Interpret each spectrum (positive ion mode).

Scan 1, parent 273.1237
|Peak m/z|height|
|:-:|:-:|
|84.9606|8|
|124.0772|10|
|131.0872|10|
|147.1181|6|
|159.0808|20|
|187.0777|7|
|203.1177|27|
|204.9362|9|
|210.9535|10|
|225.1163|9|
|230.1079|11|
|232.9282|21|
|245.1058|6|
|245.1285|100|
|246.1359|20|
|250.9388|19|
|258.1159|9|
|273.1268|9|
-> Candidate ion formulas, none certain: C15H17N2O3+ 0.30. Neutral losses: CO to 245.1285. Retention time: 222 s.

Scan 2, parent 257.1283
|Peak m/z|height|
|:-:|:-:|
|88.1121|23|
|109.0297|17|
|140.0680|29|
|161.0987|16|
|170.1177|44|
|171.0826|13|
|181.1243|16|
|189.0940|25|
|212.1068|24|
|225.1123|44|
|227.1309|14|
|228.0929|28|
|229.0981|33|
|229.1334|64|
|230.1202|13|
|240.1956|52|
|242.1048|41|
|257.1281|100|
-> Best ion formula, uncertain: C15H17N2O2+. Retention time: 223 s.

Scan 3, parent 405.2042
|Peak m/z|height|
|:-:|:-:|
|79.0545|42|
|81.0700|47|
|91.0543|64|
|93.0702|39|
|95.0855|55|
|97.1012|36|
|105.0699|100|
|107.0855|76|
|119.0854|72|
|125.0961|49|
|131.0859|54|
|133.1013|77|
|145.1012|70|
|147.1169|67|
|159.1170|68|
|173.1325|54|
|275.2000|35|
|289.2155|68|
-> Candidate ion formulas, none certain: C24H30NaO4+ 0.11; C26H29O4+ 0.09. By mass alone: 173.1325 C13H17+, 159.1170 C12H15+, 147.1169 C11H15+, 145.1012 C11H13+, 133.1013 C10H13+, 131.0859 C10H11+, 119.0854 C9H11+, 107.0855 C8H11+, 105.0699 C8H9+, 97.1012 C7H13+, 95.0855 C7H11+, 93.0702 C7H9+, 91.0543 C7H7+, 81.0700 C6H9+, 79.0545 C6H7+. Possible markers: 91.0543 (benzyl or tropylium). Retention time: 225 s.

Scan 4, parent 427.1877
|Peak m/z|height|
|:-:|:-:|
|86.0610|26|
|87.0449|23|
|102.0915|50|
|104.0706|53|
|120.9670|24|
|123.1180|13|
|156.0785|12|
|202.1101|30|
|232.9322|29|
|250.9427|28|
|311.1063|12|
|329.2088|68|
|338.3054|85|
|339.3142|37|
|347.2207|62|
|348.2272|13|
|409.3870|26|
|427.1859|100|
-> Neutral losses: HPO3 to 347.2207. By mass alone: 104.0706 C4H10NO2+, 102.0915 C5H12NO+, 87.0449 C4H7O2+, 86.0610 C4H8NO+. Retention time: 225 s.

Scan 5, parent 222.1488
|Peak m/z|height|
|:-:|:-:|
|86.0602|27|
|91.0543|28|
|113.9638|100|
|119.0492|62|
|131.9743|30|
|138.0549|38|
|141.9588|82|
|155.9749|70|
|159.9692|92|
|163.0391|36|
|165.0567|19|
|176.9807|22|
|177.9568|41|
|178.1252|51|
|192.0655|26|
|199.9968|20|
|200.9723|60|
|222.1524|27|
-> Best ion formula, uncertain: C13H20NO2+. This scan alone may not settle the call. Much of the strong signal is not assigned to this ion. Retention time: 225 s.

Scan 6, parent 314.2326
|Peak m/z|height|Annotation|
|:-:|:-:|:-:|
|81.0705|10|C6H9+|
|88.1122|100|C5H14N+|
|109.1019|10|C8H13+|
|111.0439|33|C6H7O2+|
|153.1288|19||
|163.1121|49|C11H15O+|
|181.1226|46|C11H17O2+|
|191.1093|42||
|202.1096|10||
|209.1201|28||
|226.1470|17||
|227.1312|29||
|232.9317|28||
|238.1452|14||
|250.9417|10||
|296.2211|96|C17H30NO3+ (H2O lost)|
|297.2293|26||
|314.2370|25||
-> Best ion formula, uncertain: C17H32NO4+. Retention time: 225 s.

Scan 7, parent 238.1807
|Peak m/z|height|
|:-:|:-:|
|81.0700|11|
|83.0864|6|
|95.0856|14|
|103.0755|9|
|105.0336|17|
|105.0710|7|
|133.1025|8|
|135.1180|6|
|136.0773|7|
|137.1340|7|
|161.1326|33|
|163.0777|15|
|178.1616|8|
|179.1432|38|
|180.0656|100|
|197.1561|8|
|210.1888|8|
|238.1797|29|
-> Best ion formula, uncertain: C14H24NO2+. This scan alone may not settle the call. Retention time: 227 s.

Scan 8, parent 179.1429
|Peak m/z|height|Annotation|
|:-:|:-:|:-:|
|79.0544|7|C6H7+|
|81.0700|33|C6H9+ (C6H10O lost)|
|91.0542|16|C7H7+ (C5H12O lost)|
|93.0699|14|C7H9+ (C5H10O lost)|
|95.0855|37|C7H11+ (C5H8O lost)|
|97.0648|7|C6H9O+ (C6H10 lost)|
|97.9913|14||
|105.0699|16|C8H9+ (C4H10O lost)|
|107.0855|10|C8H11+ (C4H8O lost)|
|116.0019|11||
|119.0492|12||
|119.0855|29|C9H11+ (C3H8O lost)|
|121.1012|13||
|133.1012|22|C10H13+ (C2H6O lost)|
|135.1168|22|C10H15+ (C2H4O lost)|
|161.1325|84|C12H17+ (H2O lost)|
|162.1359|14||
|179.1428|100|C12H19O+ (precursor)|
-> Likely formula C12H18O ([M+H]+, ion C12H19O+). Retention time: 227 s.

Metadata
Source: Zea mays
MS platform: Q-Exactive
Study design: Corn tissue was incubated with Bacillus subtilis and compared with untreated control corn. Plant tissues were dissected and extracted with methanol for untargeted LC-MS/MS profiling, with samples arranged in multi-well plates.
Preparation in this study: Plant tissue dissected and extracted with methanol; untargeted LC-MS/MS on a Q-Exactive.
Material: corn plant tissue
Treatment: untreated control
Extract: methanol
Data set: Corn-Bacillus Interaction V
